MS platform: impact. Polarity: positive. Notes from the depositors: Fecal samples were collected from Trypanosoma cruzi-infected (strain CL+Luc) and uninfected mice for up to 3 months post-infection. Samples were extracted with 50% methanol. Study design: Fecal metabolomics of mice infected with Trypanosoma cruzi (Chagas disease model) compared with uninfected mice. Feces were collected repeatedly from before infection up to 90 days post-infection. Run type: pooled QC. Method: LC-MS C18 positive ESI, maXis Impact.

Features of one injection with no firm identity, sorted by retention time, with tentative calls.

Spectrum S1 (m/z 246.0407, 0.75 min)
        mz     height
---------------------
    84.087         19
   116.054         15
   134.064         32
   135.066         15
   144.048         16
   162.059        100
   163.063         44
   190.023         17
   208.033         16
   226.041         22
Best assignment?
Tentative composition C10H9NNaO5+. This ion alone may not settle the call. Much of the strong signal is not assigned to this ion.

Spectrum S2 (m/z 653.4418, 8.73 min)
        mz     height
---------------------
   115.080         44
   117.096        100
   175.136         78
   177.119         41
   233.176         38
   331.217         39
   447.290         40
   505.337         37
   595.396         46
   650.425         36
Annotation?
Unknown.

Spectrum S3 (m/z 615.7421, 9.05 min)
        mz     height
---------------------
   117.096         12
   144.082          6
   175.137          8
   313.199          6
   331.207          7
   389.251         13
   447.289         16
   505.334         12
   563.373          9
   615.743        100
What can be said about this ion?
Small ions: 144.082 C10H10N+.

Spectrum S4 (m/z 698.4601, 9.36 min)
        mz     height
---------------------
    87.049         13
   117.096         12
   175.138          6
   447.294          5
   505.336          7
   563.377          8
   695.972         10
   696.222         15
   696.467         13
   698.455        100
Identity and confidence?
No annotation.

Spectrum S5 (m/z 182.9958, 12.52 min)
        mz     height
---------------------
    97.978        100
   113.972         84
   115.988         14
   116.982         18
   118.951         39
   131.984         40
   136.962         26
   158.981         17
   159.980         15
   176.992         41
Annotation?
Reads as inorganic or metal-containing ion. Estimated probability 0.80.
